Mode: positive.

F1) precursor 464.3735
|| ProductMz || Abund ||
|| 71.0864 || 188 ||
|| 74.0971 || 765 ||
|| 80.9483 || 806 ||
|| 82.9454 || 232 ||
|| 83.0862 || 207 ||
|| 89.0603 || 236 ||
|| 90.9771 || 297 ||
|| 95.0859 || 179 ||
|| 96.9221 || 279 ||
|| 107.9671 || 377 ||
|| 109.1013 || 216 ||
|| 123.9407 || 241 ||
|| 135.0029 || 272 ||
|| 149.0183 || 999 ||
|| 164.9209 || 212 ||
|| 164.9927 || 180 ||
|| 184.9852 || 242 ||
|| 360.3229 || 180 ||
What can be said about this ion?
Ion formula probably C28H50NO4+. Some main peaks are unassigned, so the spectrum may be mixed. Retention 17.1 min.

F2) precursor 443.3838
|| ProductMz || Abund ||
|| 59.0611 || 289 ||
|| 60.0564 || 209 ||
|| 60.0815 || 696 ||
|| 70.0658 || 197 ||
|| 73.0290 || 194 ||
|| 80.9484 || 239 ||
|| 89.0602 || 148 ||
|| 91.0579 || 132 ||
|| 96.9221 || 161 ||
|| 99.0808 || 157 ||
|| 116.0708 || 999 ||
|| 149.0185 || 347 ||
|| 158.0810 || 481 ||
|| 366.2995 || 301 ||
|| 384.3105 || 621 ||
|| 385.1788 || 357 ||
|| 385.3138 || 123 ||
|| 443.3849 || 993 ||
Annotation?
Precursor loses C3H9N to 384.3105. Fragments with one fitting formula: 116.0708 C5H10NO2+, 99.0808 C6H11O+, 89.0602 C4H9O2+, 73.0290 C3H5O2+, 70.0658 C4H8N+. Retention 17.1 min.

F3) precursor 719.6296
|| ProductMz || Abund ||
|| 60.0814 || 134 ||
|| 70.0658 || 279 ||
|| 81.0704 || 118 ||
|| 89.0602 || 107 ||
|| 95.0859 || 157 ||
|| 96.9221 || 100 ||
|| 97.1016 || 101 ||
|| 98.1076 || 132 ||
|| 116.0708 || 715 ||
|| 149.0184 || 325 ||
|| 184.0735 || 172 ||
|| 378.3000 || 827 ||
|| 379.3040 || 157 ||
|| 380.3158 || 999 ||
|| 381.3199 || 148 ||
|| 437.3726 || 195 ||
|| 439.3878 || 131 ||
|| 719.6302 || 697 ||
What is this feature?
Fragments with one fitting formula: 116.0708 C5H10NO2+, 97.1016 C7H13+, 95.0859 C7H11+, 89.0602 C4H9O2+, 81.0704 C6H9+, 70.0658 C4H8N+, 60.0814 C3H10N+. Retention 17.3 min.

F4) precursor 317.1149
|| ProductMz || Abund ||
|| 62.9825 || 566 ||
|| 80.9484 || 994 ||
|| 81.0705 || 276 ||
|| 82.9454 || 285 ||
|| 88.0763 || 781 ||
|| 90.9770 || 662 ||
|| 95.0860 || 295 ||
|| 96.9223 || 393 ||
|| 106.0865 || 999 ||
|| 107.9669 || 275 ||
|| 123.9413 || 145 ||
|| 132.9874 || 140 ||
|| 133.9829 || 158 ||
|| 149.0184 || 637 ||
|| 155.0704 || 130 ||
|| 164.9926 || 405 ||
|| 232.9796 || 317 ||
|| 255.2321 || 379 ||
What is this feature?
Fragments with one fitting formula: 155.0704 C8H11O3+, 106.0865 C4H12NO2+, 95.0860 C7H11+, 88.0763 C4H10NO+, 81.0705 C6H9+. Retention 17.3 min.

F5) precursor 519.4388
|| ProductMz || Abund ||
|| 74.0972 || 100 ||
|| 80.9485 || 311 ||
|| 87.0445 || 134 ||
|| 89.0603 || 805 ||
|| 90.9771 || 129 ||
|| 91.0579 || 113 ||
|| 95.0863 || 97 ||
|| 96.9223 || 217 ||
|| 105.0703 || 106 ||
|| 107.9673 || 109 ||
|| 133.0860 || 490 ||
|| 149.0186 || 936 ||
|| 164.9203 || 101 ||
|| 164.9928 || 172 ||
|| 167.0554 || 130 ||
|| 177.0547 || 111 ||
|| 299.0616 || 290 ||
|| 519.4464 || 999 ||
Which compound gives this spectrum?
Fragments with one fitting formula: 133.0860 C6H13O3+, 105.0703 C8H9+, 95.0863 C7H11+, 89.0603 C4H9O2+, 87.0445 C4H7O2+, 74.0972 C4H12N+. Retention 17.5 min.

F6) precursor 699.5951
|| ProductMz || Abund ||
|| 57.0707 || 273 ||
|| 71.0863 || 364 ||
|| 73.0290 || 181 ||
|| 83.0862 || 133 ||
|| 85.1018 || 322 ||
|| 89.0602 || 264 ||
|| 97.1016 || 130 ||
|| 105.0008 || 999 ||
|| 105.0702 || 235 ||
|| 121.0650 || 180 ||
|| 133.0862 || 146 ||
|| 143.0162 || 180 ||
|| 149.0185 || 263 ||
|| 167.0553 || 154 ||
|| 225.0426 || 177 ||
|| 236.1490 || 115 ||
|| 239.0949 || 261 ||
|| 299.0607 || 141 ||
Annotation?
Fragments with one fitting formula: 133.0862 C6H13O3+, 121.0650 C8H9O+, 105.0702 C8H9+, 97.1016 C7H13+, 89.0602 C4H9O2+, 85.1018 C6H13+, 83.0862 C6H11+, 73.0290 C3H5O2+, 71.0863 C5H11+. Retention 17.9 min.

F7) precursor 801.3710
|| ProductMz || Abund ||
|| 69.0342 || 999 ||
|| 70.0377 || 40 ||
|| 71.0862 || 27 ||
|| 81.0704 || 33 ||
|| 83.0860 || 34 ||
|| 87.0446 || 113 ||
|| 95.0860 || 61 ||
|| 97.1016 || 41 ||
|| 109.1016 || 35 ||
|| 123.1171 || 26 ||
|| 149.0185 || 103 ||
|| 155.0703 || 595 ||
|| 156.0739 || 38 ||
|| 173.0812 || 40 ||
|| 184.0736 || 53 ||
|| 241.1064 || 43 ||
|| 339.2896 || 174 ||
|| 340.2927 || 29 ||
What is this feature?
Fragments with one fitting formula: 155.0703 C8H11O3+, 95.0860 C7H11+, 87.0446 C4H7O2+, 69.0342 C4H5O+. Retention 18.2 min.

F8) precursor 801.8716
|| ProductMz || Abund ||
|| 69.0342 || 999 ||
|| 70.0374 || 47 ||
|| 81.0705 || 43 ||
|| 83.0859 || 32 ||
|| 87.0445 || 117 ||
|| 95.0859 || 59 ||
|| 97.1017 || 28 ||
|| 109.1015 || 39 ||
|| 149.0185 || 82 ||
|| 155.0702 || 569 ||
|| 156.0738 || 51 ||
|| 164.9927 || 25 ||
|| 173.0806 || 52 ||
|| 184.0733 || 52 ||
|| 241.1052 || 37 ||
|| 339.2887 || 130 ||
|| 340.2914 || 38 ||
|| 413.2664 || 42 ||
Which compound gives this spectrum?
Fragments with one fitting formula: 95.0859 C7H11+, 87.0445 C4H7O2+, 69.0342 C4H5O+. Retention 18.4 min.

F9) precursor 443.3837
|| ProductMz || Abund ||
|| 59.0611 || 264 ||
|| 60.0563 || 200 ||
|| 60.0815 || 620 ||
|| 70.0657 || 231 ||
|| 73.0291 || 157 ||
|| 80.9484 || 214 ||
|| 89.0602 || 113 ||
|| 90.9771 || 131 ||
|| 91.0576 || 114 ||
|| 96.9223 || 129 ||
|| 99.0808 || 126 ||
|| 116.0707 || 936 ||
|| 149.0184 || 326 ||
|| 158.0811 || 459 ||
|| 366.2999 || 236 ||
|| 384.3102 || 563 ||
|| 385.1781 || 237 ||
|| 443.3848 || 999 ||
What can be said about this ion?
Fragments with one fitting formula: 116.0707 C5H10NO2+, 99.0808 C6H11O+, 89.0602 C4H9O2+, 73.0291 C3H5O2+, 70.0657 C4H8N+, 60.0815 C3H10N+, 59.0611 C2H7N2+. Retention 18.4 min.

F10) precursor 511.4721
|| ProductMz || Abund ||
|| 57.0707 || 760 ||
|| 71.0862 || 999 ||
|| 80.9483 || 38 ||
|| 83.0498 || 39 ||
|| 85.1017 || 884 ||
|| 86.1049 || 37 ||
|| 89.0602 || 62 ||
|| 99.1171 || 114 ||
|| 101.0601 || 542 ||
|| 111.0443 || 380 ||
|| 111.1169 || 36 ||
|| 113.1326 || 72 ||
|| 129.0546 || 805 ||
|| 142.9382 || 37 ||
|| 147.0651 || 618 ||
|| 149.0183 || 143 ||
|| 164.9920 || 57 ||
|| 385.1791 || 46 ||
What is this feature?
Composition C32H63O4+; not identified further. Class: Fatty Acyls. This scan alone may not settle the call. Retention 18.5 min.
Annotated peaks: 57.0707 = C4H9+; 71.0862 = C5H11+; 85.1017 = C6H13+; 99.1171 = C7H15+; 101.0601 = C5H9O2+; 111.0443 = C6H7O2+; 113.1326 = C8H17+; 129.0546 = C6H9O3+; 147.0651 = C6H11O4+

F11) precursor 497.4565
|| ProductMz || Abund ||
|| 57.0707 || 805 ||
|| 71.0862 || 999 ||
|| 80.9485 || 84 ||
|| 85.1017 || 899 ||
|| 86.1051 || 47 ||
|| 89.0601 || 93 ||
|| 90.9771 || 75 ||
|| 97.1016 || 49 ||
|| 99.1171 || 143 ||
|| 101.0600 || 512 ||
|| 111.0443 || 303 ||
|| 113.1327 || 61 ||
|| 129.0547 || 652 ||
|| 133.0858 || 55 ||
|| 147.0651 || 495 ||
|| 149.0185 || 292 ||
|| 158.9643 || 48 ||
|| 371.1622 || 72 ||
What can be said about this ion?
Ion formula probably C31H61O4+. The call may need more than this one scan. Retention 18.5 min.
Annotated peaks: 57.0707 = C4H9+; 71.0862 = C5H11+; 85.1017 = C6H13+; 97.1016 = C7H13+; 99.1171 = C7H15+; 101.0600 = C5H9O2+; 111.0443 = C6H7O2+; 113.1327 = C8H17+; 129.0547 = C6H9O3+; 147.0651 = C6H11O4+

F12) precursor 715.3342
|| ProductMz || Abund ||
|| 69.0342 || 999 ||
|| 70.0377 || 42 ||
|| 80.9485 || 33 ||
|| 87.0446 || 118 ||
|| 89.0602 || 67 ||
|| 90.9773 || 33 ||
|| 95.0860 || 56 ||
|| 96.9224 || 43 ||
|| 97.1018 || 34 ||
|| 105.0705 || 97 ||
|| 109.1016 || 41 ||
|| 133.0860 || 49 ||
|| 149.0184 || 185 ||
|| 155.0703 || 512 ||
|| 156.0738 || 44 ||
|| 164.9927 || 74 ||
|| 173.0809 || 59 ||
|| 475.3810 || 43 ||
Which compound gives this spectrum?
Fragments with one fitting formula: 155.0703 C8H11O3+, 105.0705 C8H9+, 95.0860 C7H11+, 89.0602 C4H9O2+, 87.0446 C4H7O2+, 69.0342 C4H5O+. Retention 18.7 min.

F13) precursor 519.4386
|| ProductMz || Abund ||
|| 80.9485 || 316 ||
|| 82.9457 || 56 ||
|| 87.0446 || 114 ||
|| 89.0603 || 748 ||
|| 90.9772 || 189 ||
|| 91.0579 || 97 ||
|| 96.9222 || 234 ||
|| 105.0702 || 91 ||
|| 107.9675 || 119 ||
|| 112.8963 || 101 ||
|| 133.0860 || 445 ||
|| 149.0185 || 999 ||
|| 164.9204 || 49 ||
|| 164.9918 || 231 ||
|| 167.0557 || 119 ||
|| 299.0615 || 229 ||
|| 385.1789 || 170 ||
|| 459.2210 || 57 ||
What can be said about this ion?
Fragments with one fitting formula: 133.0860 C6H13O3+, 105.0702 C8H9+, 89.0603 C4H9O2+, 87.0446 C4H7O2+. Retention 18.9 min.

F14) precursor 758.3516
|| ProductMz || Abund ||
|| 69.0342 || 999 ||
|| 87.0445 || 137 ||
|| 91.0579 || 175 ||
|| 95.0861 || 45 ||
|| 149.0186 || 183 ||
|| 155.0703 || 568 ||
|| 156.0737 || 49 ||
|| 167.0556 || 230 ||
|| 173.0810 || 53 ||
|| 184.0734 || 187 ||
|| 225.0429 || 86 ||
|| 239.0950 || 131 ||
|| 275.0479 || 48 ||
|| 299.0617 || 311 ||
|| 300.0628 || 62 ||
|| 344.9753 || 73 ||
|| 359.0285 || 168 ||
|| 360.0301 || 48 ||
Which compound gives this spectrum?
Fragments with one fitting formula: 155.0703 C8H11O3+, 87.0445 C4H7O2+, 69.0342 C4H5O+. Retention 18.9 min.

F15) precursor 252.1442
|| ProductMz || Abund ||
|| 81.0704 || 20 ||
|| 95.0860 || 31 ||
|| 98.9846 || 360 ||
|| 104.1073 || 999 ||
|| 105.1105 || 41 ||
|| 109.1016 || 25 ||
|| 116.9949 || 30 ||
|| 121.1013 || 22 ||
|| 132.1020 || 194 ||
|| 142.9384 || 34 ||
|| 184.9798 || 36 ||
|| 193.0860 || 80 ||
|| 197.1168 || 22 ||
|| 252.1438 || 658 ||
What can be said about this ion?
C10H22NO6+; most likely C10H22NO6 as [M]+. No structure assigned. This scan alone may not settle the call. Retention 19.3 min.
Annotated peaks: 104.1073 = C5H14NO+; 132.1020 = C6H14NO2+; 252.1438 = precursor
Structure candidates for C10H22NO6 [M]+, most likely first: 0.14 C[N+](C)(C)CCOC(=O)C(O)C(O)C(O)CO (in silico); 0.86 something else

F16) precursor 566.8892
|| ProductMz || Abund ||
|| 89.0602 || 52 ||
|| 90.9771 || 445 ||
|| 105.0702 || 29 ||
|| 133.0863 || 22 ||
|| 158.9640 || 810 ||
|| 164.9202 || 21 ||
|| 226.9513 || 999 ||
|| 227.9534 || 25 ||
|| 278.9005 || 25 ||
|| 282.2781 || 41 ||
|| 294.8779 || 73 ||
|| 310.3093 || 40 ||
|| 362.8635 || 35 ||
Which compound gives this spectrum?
Reads as inorganic or metal-containing ion. Retention 19.5 min.

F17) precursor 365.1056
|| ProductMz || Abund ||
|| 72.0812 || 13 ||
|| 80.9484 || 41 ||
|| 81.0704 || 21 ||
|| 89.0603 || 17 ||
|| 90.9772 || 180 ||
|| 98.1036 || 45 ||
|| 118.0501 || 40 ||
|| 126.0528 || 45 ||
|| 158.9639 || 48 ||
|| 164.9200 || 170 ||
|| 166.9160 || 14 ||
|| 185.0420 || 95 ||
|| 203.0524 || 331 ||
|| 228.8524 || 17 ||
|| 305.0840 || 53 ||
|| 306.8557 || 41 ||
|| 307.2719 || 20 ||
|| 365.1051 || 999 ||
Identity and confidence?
C12H22NaO11+; most likely C12H22O11 as [M+Na]+. No structure assigned. Retention 19.6 min.

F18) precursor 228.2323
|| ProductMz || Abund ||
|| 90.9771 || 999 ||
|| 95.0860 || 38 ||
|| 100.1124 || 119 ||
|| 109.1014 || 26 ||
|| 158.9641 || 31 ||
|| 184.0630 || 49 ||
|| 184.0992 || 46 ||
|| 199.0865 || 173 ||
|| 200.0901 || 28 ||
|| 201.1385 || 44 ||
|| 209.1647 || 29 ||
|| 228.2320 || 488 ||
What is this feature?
Ion formula probably C14H30NO+. The call may need more than this one scan. Some main peaks are unassigned, so the spectrum may be mixed. Retention 19.7 min.

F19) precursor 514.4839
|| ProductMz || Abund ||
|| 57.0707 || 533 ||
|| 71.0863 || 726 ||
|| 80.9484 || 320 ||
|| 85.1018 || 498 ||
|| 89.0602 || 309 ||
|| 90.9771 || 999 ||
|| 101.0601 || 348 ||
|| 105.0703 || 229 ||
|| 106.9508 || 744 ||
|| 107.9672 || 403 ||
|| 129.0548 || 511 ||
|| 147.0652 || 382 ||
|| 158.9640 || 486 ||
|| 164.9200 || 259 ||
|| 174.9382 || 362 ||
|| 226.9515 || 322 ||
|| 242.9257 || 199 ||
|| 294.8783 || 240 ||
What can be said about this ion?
Fragments with one fitting formula: 129.0548 C6H9O3+, 105.0703 C8H9+, 101.0601 C5H9O2+, 89.0602 C4H9O2+, 85.1018 C6H13+, 71.0863 C5H11+. Retention 19.7 min.

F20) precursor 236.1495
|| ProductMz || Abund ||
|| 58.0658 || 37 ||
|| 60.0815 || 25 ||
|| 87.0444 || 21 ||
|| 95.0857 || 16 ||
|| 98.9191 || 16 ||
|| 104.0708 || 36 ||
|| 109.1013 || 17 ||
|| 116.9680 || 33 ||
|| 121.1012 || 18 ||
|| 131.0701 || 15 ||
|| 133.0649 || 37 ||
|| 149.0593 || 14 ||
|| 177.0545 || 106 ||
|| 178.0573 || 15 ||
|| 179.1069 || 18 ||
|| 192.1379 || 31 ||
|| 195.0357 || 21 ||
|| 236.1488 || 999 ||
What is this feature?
Ion formula probably C10H22NO5+. The call may need more than this one scan. Retention 19.8 min.

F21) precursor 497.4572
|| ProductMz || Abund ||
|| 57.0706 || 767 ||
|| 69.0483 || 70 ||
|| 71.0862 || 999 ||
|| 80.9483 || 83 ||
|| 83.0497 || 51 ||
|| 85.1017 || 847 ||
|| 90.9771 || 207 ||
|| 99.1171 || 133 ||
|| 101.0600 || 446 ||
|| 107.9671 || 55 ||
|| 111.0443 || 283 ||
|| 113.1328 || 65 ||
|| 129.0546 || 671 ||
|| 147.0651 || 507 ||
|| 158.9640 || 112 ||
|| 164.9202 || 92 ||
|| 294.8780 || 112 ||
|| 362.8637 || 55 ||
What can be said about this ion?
Fragments with one fitting formula: 129.0546 C6H9O3+, 113.1328 C8H17+, 111.0443 C6H7O2+, 101.0600 C5H9O2+, 99.1171 C7H15+, 85.1017 C6H13+, 83.0497 C5H7O+, 71.0862 C5H11+. Retention 19.8 min.

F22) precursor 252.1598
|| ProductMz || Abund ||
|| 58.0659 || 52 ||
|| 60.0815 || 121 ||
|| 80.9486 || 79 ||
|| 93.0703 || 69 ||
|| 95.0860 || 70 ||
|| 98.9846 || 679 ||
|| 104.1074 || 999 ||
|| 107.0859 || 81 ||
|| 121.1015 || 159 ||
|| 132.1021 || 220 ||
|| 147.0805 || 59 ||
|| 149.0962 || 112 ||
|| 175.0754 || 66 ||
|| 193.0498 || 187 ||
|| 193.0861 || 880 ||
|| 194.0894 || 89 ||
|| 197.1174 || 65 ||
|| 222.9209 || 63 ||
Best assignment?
Precursor loses C3H9N to 193.0861. Fragments with one fitting formula: 149.0962 C10H13O+, 132.1021 C6H14NO2+, 121.1015 C9H13+, 107.0859 C8H11+, 104.1074 C5H14NO+, 95.0860 C7H11+, 93.0703 C7H9+, 58.0659 C3H8N+. Retention 19.9 min.

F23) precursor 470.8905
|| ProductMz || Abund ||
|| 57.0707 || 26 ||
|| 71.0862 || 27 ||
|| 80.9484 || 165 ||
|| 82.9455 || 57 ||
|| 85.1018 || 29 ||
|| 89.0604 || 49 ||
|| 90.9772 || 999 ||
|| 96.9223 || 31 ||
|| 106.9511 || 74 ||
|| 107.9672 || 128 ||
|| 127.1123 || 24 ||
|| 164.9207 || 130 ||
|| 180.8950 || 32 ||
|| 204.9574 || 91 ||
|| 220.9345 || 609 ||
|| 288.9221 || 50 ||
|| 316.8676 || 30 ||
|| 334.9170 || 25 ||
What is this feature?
Reads as inorganic or metal-containing ion. Retention 19.9 min.

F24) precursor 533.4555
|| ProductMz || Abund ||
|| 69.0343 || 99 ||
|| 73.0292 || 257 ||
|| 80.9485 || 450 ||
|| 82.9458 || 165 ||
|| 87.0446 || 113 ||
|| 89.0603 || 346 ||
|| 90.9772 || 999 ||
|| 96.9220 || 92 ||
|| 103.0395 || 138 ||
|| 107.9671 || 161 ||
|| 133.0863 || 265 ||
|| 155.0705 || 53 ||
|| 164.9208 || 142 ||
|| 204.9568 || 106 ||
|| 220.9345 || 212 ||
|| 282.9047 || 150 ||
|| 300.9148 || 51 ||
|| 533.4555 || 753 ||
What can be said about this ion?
Ion formula probably C32H62NaO4+. This ion alone may not settle the call. Some main peaks are unassigned, so the spectrum may be mixed. Retention 19.9 min.

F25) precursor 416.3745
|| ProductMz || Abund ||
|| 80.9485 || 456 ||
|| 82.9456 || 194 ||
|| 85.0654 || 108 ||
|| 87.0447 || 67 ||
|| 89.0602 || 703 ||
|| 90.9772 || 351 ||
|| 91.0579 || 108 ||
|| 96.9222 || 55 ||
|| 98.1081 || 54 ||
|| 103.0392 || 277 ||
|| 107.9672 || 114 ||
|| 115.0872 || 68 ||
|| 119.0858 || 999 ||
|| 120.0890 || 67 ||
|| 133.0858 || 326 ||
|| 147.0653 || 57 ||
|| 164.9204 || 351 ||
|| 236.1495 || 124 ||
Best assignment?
Ion formula probably C24H50NO4+. Retention 20.1 min.
Annotated peaks: 85.0654 = C5H9O+; 87.0447 = C4H7O2+; 103.0392 = C4H7O3+; 119.0858 = C9H11+; 147.0653 = C6H11O4+

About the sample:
Species: Mus musculus
MS platform: Q Exactive Plus
Sample: strain: Neuro-2a; treatment: acetamiprid; material: cells
Title: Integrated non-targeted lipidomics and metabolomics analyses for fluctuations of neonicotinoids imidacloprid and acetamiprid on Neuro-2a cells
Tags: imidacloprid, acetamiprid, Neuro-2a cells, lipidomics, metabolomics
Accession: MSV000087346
